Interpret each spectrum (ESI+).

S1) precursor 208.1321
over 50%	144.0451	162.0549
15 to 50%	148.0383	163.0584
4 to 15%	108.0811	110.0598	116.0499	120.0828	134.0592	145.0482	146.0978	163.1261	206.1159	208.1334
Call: The ion is C12H18NO2+. Much of the strong signal is not assigned to this ion. tR 40 s.

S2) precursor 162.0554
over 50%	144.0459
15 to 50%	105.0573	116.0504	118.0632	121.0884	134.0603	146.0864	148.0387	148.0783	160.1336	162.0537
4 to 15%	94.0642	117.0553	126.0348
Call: Ion C9H8NO2+, likely [M+H]+ of C9H7NO2; structure open. tR 42 s.

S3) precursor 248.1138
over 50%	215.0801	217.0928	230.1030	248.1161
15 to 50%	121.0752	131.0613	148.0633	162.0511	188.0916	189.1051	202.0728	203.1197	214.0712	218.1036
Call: Tentative composition C11H14N5O2+. tR 43 s.
Peak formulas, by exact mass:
  m/z 121.0752 C7H9N2+
  m/z 131.0613 C8H7N2+
  m/z 148.0633 C8H8N2O+•
  m/z 202.0728 C9H8N5O+
  m/z 214.0712 C10H8N5O+
  m/z 215.0801 C10H9N5O+•
  m/z 218.1036 C10H12N5O+
  m/z 230.1030 C11H12N5O+

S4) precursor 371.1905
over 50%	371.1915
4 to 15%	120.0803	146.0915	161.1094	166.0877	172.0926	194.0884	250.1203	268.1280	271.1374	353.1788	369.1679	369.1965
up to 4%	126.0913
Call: Fragments with one fitting formula: 146.0915 C5H12N3O2+. No formula scored well. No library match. tR 44 s.

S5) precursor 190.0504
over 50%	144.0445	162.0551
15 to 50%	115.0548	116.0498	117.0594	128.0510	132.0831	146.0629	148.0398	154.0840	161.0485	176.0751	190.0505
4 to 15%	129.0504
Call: Ion C10H8NO3+, likely [M+H]+ of C10H7NO3; structure open. tR 46 s.

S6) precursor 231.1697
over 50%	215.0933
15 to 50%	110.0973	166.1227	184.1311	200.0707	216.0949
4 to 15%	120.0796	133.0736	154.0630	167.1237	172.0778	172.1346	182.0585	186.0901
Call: Tentative composition C11H23N2O3+. This spectrum alone may not be enough to confirm it. Much of the strong signal is not assigned to this ion. tR 47 s.

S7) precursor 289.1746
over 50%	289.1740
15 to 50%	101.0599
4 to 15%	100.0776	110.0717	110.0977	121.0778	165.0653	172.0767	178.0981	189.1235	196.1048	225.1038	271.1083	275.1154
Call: Fragments with one fitting formula: 110.0977 C7H12N+. No formula scored well. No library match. tR 47 s.

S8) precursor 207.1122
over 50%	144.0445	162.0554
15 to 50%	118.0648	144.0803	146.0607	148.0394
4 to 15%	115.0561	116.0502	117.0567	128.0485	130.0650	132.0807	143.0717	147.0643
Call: Ion C11H15N2O2+, likely [M+H]+ of C11H14N2O2; structure open. tR 50 s.
Peak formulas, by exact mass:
  m/z 116.0502 C8H6N+
  m/z 118.0648 C8H8N+
  m/z 128.0485 C9H6N+
  m/z 130.0650 C9H8N+
  m/z 132.0807 C9H10N+
  m/z 144.0445 C9H6NO+
  m/z 144.0803 C10H10N+
  m/z 146.0607 C9H8NO+
  m/z 148.0394 C8H6NO2+
  m/z 162.0554 C9H8NO2+

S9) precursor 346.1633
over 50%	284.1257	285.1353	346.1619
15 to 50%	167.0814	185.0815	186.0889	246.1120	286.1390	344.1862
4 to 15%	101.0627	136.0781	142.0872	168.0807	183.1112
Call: Fragments with one fitting formula: 142.0872 C7H12NO2+. No formula scored well. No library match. tR 53 s.

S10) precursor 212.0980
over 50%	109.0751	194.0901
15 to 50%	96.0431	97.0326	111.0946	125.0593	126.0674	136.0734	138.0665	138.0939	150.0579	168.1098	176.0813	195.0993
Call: Precursor loses CO2 to 168.1098. No formula scored well. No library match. tR 54 s.

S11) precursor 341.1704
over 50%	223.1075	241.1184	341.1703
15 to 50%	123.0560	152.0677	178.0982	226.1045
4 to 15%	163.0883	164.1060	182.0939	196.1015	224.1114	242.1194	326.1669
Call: Ion C16H25N2O6+, likely [M+H]+ of C16H24N2O6; structure open. This scan alone may not settle the call. tR 56 s.
Peak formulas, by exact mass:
  m/z 123.0560 C6H7N2O+
  m/z 164.1060 C10H14NO+
  m/z 178.0982 C11H14O2+•
  m/z 182.0939 C10H14O3+•
  m/z 223.1075 C11H15N2O3+
  m/z 241.1184 C11H17N2O4+
  m/z 341.1703 C16H25N2O6+ precursor

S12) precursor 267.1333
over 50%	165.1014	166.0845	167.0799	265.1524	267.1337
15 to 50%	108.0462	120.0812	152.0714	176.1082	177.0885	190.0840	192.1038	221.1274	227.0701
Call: Tentative composition C13H19N2O4+. This spectrum alone may not be enough to confirm it. tR 56 s.

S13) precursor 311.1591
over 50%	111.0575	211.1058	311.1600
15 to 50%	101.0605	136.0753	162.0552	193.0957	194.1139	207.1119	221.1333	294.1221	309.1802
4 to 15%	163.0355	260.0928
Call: Tentative composition C15H23N2O5+. This scan alone may not settle the call. tR 57 s.

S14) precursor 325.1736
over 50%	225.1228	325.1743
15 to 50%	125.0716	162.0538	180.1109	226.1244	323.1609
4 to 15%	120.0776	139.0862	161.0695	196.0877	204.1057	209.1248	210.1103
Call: Tentative composition C16H25N2O5+. This spectrum alone may not be enough to confirm it. tR 58 s.
Peak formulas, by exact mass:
  m/z 125.0716 C6H9N2O+
  m/z 139.0862 C7H11N2O+
  m/z 162.0538 C9H8NO2+
  m/z 196.0877 C14H12O+•
  m/z 225.1228 C11H17N2O3+
  m/z 325.1743 C16H25N2O5+ precursor

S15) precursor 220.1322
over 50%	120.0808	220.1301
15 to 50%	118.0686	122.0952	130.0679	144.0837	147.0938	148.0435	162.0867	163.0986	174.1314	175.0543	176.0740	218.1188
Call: Fragments with one fitting formula: 120.0808 C8H10N+. No formula scored well. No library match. tR 59 s.

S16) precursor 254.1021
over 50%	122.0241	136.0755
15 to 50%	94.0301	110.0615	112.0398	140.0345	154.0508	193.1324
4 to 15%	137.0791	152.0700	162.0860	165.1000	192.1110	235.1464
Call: Ion C12H16NO5+, likely [M+H]+ of C12H15NO5; structure open. tR 60 s.
Peak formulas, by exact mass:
  m/z 112.0398 C5H6NO2+
  m/z 122.0241 C6H4NO2+
  m/z 136.0755 C8H10NO+
  m/z 140.0345 C6H6NO3+
  m/z 152.0700 C8H10NO2+
  m/z 154.0508 C7H8NO3+

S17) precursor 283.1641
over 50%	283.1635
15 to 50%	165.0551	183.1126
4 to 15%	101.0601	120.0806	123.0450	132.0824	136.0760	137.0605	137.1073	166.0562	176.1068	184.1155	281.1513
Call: Ion C14H23N2O4+, likely [M+H]+ of C14H22N2O4; structure open. This scan alone may not settle the call. tR 62 s.
Peak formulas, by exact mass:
  m/z 101.0601 C5H9O2+
  m/z 120.0806 C8H10N+
  m/z 123.0450 C7H7O2+
  m/z 136.0760 C8H10NO+
  m/z 137.0605 C8H9O2+
  m/z 137.1073 C8H13N2+
  m/z 165.0551 C9H9O3+
  m/z 176.1068 C11H14NO+
  m/z 183.1126 C9H15N2O2+
  m/z 283.1635 C14H23N2O4+ precursor

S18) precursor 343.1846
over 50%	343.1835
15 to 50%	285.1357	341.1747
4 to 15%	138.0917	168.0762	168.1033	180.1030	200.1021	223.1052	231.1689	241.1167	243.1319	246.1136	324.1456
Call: No formula scored well. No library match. tR 62 s.

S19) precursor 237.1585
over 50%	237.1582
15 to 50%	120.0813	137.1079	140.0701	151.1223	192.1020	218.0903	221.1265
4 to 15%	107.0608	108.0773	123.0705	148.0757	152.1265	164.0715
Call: Tentative composition C13H21N2O2+. This ion alone may not settle the call. tR 62 s.

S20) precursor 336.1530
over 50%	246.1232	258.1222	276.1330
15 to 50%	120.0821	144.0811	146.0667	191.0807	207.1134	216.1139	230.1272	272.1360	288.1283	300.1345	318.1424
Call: Ion C16H22N3O5+, likely [M+H]+ of C16H21N3O5; structure open. This scan alone may not settle the call. tR 63 s.
Peak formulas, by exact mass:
  m/z 144.0811 C10H10N+
  m/z 191.0807 C10H11N2O2+
  m/z 207.1134 C11H15N2O2+
  m/z 216.1139 C12H14N3O+
  m/z 230.1272 C13H16N3O+
  m/z 246.1232 C13H16N3O2+
  m/z 258.1222 C14H16N3O2+
  m/z 272.1360 C12H20N2O5+•
  m/z 276.1330 C14H18N3O3+
  m/z 300.1345 C16H18N3O3+

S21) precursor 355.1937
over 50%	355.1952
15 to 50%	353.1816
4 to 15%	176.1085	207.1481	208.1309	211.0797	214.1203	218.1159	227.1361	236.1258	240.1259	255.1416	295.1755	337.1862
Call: Precursor loses H2O to 337.1862, C2H4O2 to 295.1755. No formula scored well. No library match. tR 64 s.

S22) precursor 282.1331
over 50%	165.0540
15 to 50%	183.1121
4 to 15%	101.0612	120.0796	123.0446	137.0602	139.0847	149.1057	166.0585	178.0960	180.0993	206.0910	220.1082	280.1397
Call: Tentative composition C14H20NO5+. tR 65 s.
Peak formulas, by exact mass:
  m/z 120.0796 C8H10N+
  m/z 123.0446 C7H7O2+
  m/z 137.0602 C8H9O2+
  m/z 165.0540 C9H9O3+

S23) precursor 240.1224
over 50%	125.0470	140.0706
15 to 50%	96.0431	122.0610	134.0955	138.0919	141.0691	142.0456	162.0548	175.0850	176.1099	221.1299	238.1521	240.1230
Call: Ion C12H18NO4+, likely [M+H]+ of C12H17NO4; structure open. tR 65 s.
Peak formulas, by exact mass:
  m/z 122.0610 C7H8NO+
  m/z 125.0470 C6H7NO2+•
  m/z 134.0955 C9H12N+
  m/z 138.0919 C8H12NO+
  m/z 140.0706 C7H10NO2+
  m/z 141.0691 C11H9+
  m/z 162.0548 C9H8NO2+
  m/z 240.1230 C12H18NO4+ precursor

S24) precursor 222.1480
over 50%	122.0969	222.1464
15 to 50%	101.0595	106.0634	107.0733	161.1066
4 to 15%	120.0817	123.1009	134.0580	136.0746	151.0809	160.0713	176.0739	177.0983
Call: Fragments with one fitting formula: 122.0969 C8H12N+, 120.0817 C8H10N+. Candidate ion formulas, none certain: C13H20NO2+ (score 0.34, explains 34%). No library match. tR 66 s.

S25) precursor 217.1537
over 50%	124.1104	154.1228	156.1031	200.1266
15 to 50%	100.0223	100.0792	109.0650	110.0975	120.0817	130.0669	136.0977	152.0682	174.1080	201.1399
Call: Ion C10H21N2O3+, likely [M+H]+ of C10H20N2O3; structure open. Much of the strong signal is not assigned to this ion. tR 67 s.

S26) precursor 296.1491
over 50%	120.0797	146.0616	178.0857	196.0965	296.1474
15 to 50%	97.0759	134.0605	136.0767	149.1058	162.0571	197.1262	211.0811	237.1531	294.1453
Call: Ion C15H22NO5+, likely [M+H]+ of C15H21NO5; structure open. tR 67 s.

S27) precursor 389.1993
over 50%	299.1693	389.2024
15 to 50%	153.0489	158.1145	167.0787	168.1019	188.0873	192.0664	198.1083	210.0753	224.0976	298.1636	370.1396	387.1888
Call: No formula scored well. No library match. tR 69 s.

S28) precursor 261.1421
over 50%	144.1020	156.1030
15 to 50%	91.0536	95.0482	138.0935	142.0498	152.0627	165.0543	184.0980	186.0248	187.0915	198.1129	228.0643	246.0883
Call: No formula scored well. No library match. tR 70 s.

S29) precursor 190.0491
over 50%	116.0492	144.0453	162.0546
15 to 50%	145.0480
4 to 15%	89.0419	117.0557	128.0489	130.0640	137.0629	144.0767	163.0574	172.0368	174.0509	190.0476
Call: The ion is C10H8NO3+. This scan alone may not settle the call. tR 78 s.
Peak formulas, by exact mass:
  m/z 116.0492 C8H6N+
  m/z 128.0489 C9H6N+
  m/z 144.0453 C9H6NO+
  m/z 162.0546 C9H8NO2+
Ranked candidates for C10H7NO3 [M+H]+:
  32% Kynurenic acid, O=C(O)c1cc(=O)c2ccccc2[nH]1
  3% O=Cc1ccnc2c(O)c(O)ccc12 (in silico)
  65% none of these

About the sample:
Organism or sample type: Homo sapiens
MS platform: maXis
Preparation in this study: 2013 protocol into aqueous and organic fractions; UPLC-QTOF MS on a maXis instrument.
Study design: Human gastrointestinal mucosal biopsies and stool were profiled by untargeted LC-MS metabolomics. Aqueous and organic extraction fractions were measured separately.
Method: aqueous extract, maXis
Material: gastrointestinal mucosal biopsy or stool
Data set: Human dataset
Keywords: Human, Gastrointestinal tract
